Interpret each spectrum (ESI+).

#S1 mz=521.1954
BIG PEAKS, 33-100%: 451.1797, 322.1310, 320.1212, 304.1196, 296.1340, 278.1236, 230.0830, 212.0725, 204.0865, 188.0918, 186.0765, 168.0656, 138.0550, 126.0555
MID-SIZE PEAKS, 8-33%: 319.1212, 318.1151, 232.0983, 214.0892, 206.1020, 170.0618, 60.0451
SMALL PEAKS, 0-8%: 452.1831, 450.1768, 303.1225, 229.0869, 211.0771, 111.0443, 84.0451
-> Fragments with one fitting formula: 168.0656 C8H10NO3+, 138.0550 C7H8NO2+, 126.0555 C6H8NO2+, 111.0443 C6H7O2+, 84.0451 C4H6NO+, 60.0451 C2H6NO+. tR 3.3 min.

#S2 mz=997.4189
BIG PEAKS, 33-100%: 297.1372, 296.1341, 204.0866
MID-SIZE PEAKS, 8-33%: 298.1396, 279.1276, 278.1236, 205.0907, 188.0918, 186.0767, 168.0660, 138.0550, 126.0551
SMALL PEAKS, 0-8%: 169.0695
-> Fragments with one fitting formula: 168.0660 C8H10NO3+, 138.0550 C7H8NO2+, 126.0551 C6H8NO2+. tR 3.4 min.

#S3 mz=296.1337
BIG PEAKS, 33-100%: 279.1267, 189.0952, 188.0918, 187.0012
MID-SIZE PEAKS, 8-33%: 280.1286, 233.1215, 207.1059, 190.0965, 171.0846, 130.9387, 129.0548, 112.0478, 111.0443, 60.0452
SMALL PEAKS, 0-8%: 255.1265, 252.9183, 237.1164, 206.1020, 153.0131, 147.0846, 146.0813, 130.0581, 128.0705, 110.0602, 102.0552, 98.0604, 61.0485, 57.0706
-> Fragments with one fitting formula: 146.0813 C6H12NO3+, 129.0548 C6H9O3+, 128.0705 C6H10NO2+, 111.0443 C6H7O2+. tR 3.4 min.

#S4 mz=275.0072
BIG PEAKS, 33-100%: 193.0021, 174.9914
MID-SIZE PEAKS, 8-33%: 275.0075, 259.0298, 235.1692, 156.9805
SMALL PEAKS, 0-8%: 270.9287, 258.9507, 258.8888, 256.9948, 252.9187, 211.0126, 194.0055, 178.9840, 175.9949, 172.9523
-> Likely metal adduct ion. tR 3.0 min.

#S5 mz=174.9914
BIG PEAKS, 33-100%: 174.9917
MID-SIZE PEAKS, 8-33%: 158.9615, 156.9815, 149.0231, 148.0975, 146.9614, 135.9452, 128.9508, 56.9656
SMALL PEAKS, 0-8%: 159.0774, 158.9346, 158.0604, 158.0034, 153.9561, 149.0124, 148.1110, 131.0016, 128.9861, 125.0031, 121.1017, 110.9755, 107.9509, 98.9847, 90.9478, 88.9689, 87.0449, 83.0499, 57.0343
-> Best ion formula, uncertain: C6H4KN2O2+. May be an in-source fragment. tR 3.0 min.

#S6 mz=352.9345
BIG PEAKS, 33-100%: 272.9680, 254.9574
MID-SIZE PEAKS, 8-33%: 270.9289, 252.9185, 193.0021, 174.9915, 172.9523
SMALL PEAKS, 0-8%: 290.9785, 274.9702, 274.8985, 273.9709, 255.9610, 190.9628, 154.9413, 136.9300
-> Likely inorganic or metal-containing ion. tR 3.1 min.

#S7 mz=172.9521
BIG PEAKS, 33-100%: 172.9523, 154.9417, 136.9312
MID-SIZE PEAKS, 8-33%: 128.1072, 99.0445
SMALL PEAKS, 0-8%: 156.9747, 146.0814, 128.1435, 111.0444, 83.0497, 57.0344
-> Unknown. tR 3.4 min.

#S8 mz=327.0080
BIG PEAKS, 33-100%: 98.9846
MID-SIZE PEAKS, 8-33%: 228.9784, 174.9922
SMALL PEAKS, 0-8%: 246.9893, 176.9891
-> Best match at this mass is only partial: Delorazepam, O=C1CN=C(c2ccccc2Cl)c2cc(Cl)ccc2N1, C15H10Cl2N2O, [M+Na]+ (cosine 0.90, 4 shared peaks). tR 3.2 min.

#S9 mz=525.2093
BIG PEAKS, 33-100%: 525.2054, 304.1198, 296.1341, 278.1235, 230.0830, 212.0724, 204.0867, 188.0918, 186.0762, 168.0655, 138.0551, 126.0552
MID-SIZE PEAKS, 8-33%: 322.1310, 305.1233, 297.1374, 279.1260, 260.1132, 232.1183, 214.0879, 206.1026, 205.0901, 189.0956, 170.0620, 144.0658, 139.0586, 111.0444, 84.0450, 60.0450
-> Fragments with one fitting formula: 168.0655 C8H10NO3+, 144.0658 C6H10NO3+, 138.0551 C7H8NO2+, 126.0552 C6H8NO2+, 111.0444 C6H7O2+, 84.0450 C4H6NO+, 60.0450 C2H6NO+. tR 3.4 min.

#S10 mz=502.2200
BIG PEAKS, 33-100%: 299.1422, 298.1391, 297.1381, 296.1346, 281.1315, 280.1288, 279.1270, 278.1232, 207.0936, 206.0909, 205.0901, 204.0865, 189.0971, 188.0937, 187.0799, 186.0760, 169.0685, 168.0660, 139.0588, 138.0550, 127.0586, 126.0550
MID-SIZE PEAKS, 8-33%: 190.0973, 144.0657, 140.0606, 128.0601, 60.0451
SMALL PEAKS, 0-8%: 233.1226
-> Fragments with one fitting formula: 168.0660 C8H10NO3+, 144.0657 C6H10NO3+, 138.0550 C7H8NO2+, 126.0550 C6H8NO2+, 60.0451 C2H6NO+. tR 3.4 min.

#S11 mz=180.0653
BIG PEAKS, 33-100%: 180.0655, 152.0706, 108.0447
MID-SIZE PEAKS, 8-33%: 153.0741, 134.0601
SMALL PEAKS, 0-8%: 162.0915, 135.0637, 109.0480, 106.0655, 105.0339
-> Likely formula C9H9NO3 ([M+H]+, ion C9H10NO3+). tR 3.4 min.
Peak assignments: 105.0339 C7H5O+ loss of C2H5NO2 | 106.0655 C7H8N+ loss of C2H2O3 | 108.0447 C6H6NO+ loss of C3H4O2 | 134.0601 C8H8NO+ loss of CH2O2 | 152.0706 C8H10NO2+ loss of CO | 180.0655 C9H10NO3+ (precursor)

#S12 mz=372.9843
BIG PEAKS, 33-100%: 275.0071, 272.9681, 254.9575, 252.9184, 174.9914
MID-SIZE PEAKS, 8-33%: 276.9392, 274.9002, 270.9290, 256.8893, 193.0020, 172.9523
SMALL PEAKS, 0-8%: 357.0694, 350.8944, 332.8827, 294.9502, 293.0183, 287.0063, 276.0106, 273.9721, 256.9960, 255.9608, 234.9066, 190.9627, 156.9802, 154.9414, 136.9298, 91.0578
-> Likely inorganic or metal-containing ion. tR 3.1 min.

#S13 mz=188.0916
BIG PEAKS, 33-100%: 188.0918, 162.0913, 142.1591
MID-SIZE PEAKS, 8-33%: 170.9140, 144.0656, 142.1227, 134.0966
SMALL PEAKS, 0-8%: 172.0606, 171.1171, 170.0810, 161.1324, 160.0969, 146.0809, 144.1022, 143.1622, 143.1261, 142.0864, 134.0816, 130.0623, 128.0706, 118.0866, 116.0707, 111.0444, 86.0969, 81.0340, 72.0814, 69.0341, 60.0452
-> Precursor loses C2H2O to 146.0809. Fragments with one fitting formula: 172.0606 C7H10NO4+, 160.0969 C7H14NO3+, 146.0809 C6H12NO3+, 144.1022 C7H14NO2+, 144.0656 C6H10NO3+, 142.0864 C7H12NO2+, 134.0966 C9H12N+, 134.0816 C5H12NO3+, 128.0706 C6H10NO2+, 118.0866 C5H12NO2+, 116.0707 C5H10NO2+, 111.0444 C6H7O2+, 86.0969 C5H12N+, 81.0340 C5H5O+, 72.0814 C4H10N+, 69.0341 C4H5O+. tR 3.3 min.

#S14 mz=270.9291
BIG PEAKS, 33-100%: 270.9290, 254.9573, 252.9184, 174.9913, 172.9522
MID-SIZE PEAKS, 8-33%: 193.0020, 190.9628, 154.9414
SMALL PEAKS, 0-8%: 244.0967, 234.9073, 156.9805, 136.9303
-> Likely inorganic or metal-containing ion. tR 3.1 min.

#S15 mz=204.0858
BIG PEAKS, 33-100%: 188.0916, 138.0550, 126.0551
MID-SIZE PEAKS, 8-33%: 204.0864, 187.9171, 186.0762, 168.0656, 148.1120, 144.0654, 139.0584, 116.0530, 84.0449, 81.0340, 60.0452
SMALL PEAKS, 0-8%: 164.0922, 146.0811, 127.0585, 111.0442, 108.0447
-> Fragments with one fitting formula: 146.0811 C6H12NO3+, 144.0654 C6H10NO3+, 138.0550 C7H8NO2+, 126.0551 C6H8NO2+, 111.0442 C6H7O2+, 84.0449 C4H6NO+, 81.0340 C5H5O+. tR 3.4 min.

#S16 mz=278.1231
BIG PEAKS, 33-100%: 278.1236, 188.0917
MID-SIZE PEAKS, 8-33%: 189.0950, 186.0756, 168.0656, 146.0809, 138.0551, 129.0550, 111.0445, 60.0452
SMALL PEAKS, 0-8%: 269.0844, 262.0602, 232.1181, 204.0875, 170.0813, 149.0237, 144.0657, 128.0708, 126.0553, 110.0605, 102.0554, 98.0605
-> Likely formula C11H19NO7 ([M+H]+, ion C11H20NO7+). tR 3.4 min.
Peak assignments: 60.0452 C2H6NO+ | 98.0605 C5H8NO+ loss of C6H12O6 | 102.0554 C4H8NO2+ loss of C7H12O5 | 110.0605 C6H8NO+ loss of C5H12O6 | 111.0445 C6H7O2+ loss of C5H13NO5 | 126.0553 C6H8NO2+ loss of C5H12O5 | 128.0708 C6H10NO2+ loss of C5H10O5 | 129.0550 C6H9O3+ loss of C5H11NO4 | 138.0551 C7H8NO2+ loss of C4H12O5 | 144.0657 C6H10NO3+ loss of C5H10O4 | 146.0809 C6H12NO3+ loss of C5H8O4 | 149.0237 C8H5O3+ loss of C3H15NO4 | 168.0656 C8H10NO3+ loss of C3H10O4 | 170.0813 C8H12NO3+ loss of C3H8O4 | 186.0756 C8H12NO4+ loss of C3H8O3 | 188.0917 C8H14NO4+ loss of C3H6O3 | 204.0875 C8H14NO5+ loss of C3H6O2 | 232.1181 C10H18NO5+ loss of CH2O2 | 278.1236 C11H20NO7+ (precursor)

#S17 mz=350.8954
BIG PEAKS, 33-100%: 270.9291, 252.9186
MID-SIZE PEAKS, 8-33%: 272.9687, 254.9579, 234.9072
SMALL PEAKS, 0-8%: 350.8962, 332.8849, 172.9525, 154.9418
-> Likely inorganic or metal-containing ion. tR 3.2 min.

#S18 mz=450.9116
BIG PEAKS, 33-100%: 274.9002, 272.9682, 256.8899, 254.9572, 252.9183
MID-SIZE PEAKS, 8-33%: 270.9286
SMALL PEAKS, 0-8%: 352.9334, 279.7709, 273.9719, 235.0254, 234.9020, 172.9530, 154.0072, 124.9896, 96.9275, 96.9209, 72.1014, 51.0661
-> Likely inorganic or metal-containing ion. tR 3.0 min.

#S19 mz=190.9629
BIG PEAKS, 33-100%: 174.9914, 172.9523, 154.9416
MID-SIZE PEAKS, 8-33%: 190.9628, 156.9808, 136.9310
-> Likely inorganic or metal-containing ion. tR 3.0 min.

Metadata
Organism or sample type: Clostridium difficile
Acquired on: UHPLC dionex 3000- qExactive Focus
Preparation in this study: Peptidoglycan extracted from exponential cultures, digested with mutanolysin, reduced with sodium borohydride, analysed by UHPLC Dionex 3000 with Q Exactive Focus in 0.1% formic acid.
Strain: 630Δerm
Medium: sporulation medium
Genotype: csfV ΔpgdA ΔpgdB triple mutant
Time: 6 h exponential growth
Material: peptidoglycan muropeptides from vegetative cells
Data set: 2020 LCMS CdifficilePGs deacetylation
